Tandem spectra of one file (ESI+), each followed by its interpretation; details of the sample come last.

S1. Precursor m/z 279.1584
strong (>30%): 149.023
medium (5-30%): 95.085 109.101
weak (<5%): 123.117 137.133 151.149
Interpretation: [M+H]+ of C16H22O4; a weak lead is Dibutyl phthalate, CCCCOC(=O)c1ccccc1C(=O)OCCCC or something close to it. Observed at 6.2 min.
Peak formulas, by exact mass: m/z 149.023 C8H5O3+; m/z 109.101 C8H13+; m/z 95.085 C7H11+
Candidates for C16H22O4 [M+H]+, with the chance of each: Dibutyl phthalate, CCCCOC(=O)c1ccccc1C(=O)OCCCC 52%; Diisobutyl phthalate, CC(C)COC(=O)c1ccccc1C(=O)OCC(C)C 7%; MEHP, CCCCC(CC)COC(=O)c1ccccc1C(=O)O 5%; none of these 36%

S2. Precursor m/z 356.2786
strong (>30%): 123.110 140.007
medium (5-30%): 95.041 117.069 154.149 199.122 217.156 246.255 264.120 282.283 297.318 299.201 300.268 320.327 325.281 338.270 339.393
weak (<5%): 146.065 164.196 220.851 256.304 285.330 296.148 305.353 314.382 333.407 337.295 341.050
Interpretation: Tentative composition C20H38NO4+. A better scan would help confirm this. Much of the strong signal is not assigned to this ion. Observed at 6.1 min.

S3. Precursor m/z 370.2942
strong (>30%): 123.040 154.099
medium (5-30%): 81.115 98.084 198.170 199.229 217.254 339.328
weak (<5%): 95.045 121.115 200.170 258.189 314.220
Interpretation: The ion is C21H40NO4+. Observed at 6.0 min.

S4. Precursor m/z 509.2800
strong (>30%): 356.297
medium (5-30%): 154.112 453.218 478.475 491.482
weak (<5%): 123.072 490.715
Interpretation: Tentative composition C29H43NaO4P+. This ion alone may not settle the call. Observed at 6.0 min.

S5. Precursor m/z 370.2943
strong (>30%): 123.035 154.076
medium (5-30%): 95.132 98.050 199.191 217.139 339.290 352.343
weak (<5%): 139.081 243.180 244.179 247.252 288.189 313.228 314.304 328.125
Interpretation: Tentative composition C21H40NO4+. A better scan would help confirm this. Much of the strong signal is not assigned to this ion. Observed at 6.4 min.

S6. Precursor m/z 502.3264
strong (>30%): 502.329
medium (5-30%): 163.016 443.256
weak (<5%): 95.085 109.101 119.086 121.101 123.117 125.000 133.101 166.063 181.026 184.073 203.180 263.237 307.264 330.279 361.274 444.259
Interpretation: Tentative composition C26H49NO6P+. Observed at 6.8 min.
Peak formulas, by exact mass: m/z 502.329 C26H49NO6P+ precursor; m/z 443.256 C23H40O6P+; m/z 361.274 C23H37O3+; m/z 263.237 C18H31O+; m/z 184.073 C5H15NO4P+; m/z 181.026 C5H10O5P+; m/z 166.063 C5H13NO3P+; m/z 163.016 C5H8O4P+; m/z 125.000 C2H6O4P+; m/z 95.085 C7H11+

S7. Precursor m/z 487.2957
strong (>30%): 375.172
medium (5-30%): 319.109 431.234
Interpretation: Tentatively CC(C)(C)c1cc2c(c(C(C)(C)C)c1)OP(=O)(O)Oc1c(cc(C(C)(C)C)cc1C(C)(C)C)C2 (C29H43O4P, [M+H]+). Observed at 5.6 min.
Peak formulas, by exact mass: m/z 431.234 C25H36O4P+; m/z 375.172 C21H28O4P+; m/z 319.109 C17H20O4P+
Candidates for C29H43O4P [M+H]+, with the chance of each: CC(C)(C)c1cc2c(c(C(C)(C)C)c1)OP(=O)(O)Oc1c(cc(C(C)(C)C)cc1C(C)(C)C)C2 54%; CC(C)(C)c1ccc2c(C(C)(C)C)c1Cc1c(C(C)(C)C)ccc(c1C(C)(C)C)OP(=O)(O)O2 4%; COP1(=O)Oc2c(cc(C(C)(C)C)cc2C(C)(C)C)-c2cc(C(C)(C)C)cc(C(C)(C)C)c2O1 4%; CC(C)(C)c1cc2c(c(C(C)(C)C)c1)Cc1c(cc(C(C)(C)C)cc1C(C)(C)C)OP(=O)(O)O2 4%; none of these 34%

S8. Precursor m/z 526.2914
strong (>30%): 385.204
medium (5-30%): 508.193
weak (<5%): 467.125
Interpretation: The ion is C27H45NO7P+. A better scan would help confirm this. Observed at 6.5 min.

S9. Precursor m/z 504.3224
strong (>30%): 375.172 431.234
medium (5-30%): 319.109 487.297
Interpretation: Tentative composition C29H47NO4P+. Observed at 5.6 min.
Peak formulas, by exact mass: m/z 487.297 C29H44O4P+; m/z 431.234 C25H36O4P+; m/z 375.172 C21H28O4P+; m/z 319.109 C17H20O4P+
Candidates for C29H43O4P [M+NH4]+, with the chance of each: CC(C)(C)c1cc2c(c(C(C)(C)C)c1)OP(=O)(O)Oc1c(cc(C(C)(C)C)cc1C(C)(C)C)C2 47%; none of these 53%

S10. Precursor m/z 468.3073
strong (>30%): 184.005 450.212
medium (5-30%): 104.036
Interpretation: Tentative composition C22H47NO7P+. A better scan would help confirm this. Much of the strong signal is not assigned to this ion. Observed at 6.2 min.

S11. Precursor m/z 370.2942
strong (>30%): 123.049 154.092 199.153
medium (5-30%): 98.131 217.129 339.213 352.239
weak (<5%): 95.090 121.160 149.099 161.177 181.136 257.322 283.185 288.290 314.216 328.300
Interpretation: Tentative composition C21H40NO4+. Much of the strong signal is not assigned to this ion. Observed at 6.7 min.

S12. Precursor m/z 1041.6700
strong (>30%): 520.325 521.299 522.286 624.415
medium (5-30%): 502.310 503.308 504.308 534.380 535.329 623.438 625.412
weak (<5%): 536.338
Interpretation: Tentative composition C52H101N2O14P2+. What was isolated is the M+2 isotope of that ion. Observed at 6.8 min.

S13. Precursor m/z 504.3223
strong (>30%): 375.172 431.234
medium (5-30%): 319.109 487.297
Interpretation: Tentative composition C29H47NO4P+. Observed at 6.0 min.
Peak formulas, by exact mass: m/z 487.297 C29H44O4P+; m/z 431.234 C25H36O4P+; m/z 375.172 C21H28O4P+; m/z 319.109 C17H20O4P+
Candidates for C29H43O4P [M+NH4]+, with the chance of each: CC(C)(C)c1cc2c(c(C(C)(C)C)c1)OP(=O)(O)Oc1c(cc(C(C)(C)C)cc1C(C)(C)C)C2 47%; none of these 53%

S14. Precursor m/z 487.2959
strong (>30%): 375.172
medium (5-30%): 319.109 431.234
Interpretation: Tentatively CC(C)(C)c1cc2c(c(C(C)(C)C)c1)OP(=O)(O)Oc1c(cc(C(C)(C)C)cc1C(C)(C)C)C2 (C29H43O4P, [M+H]+). Class: Organic phosphoric acids and derivatives. Observed at 6.0 min.
Peak formulas, by exact mass: m/z 431.234 C25H36O4P+; m/z 375.172 C21H28O4P+; m/z 319.109 C17H20O4P+
Candidates for C29H43O4P [M+H]+, with the chance of each: CC(C)(C)c1cc2c(c(C(C)(C)C)c1)OP(=O)(O)Oc1c(cc(C(C)(C)C)cc1C(C)(C)C)C2 53%; CC(C)(C)c1ccc2c(C(C)(C)C)c1Cc1c(C(C)(C)C)ccc(c1C(C)(C)C)OP(=O)(O)O2 4%; COP1(=O)Oc2c(cc(C(C)(C)C)cc2C(C)(C)C)-c2cc(C(C)(C)C)cc(C(C)(C)C)c2O1 4%; CC(C)(C)c1cc2c(c(C(C)(C)C)c1)Cc1c(cc(C(C)(C)C)cc1C(C)(C)C)OP(=O)(O)O2 4%; none of these 35%

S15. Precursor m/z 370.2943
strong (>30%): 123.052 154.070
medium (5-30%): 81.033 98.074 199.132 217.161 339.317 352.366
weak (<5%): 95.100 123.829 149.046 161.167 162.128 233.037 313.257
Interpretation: Tentative composition C21H40NO4+. A better scan would help confirm this. Observed at 6.2 min.
Peak formulas, by exact mass: m/z 199.132 C11H19O3+; m/z 81.033 C5H5O+

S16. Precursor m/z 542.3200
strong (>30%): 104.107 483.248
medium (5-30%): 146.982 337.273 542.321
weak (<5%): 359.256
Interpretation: Likely formula C26H50NO7P ([M+Na]+, ion C26H50NNaO7P+). Observed at 6.7 min.
Peak formulas, by exact mass: m/z 542.321 C26H50NNaO7P+ precursor; m/z 483.248 C23H41NaO7P+; m/z 337.273 C21H37O3+; m/z 146.982 C2H5NaO4P+; m/z 104.107 C5H14NO+

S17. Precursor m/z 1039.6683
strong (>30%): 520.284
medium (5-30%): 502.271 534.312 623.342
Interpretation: Tentative composition C52H101N2O14P2+. A better scan would help confirm this. Much of the strong signal is not assigned to this ion. Observed at 6.8 min.

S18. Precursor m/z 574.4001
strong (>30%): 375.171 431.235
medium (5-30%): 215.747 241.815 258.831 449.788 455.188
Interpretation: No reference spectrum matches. Formula candidates: C34H57NO4P+ (52% of fragment height). Observed at 5.7 min.

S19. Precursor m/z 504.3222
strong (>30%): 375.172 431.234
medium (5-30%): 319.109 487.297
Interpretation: Tentative composition C29H47NO4P+. Observed at 5.8 min.
Peak formulas, by exact mass: m/z 487.297 C29H44O4P+; m/z 431.234 C25H36O4P+; m/z 375.172 C21H28O4P+; m/z 319.109 C17H20O4P+
Candidates for C29H43O4P [M+NH4]+, with the chance of each: CC(C)(C)c1cc2c(c(C(C)(C)C)c1)OP(=O)(O)Oc1c(cc(C(C)(C)C)cc1C(C)(C)C)C2 47%; none of these 53%

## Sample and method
Organism or sample type: Homo sapiens
MS platform: LTQ Velos ETD
Method: LC-MS/MS lipidomics positive mode
Clinical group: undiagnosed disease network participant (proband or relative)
Material: blood plasma
Dataset: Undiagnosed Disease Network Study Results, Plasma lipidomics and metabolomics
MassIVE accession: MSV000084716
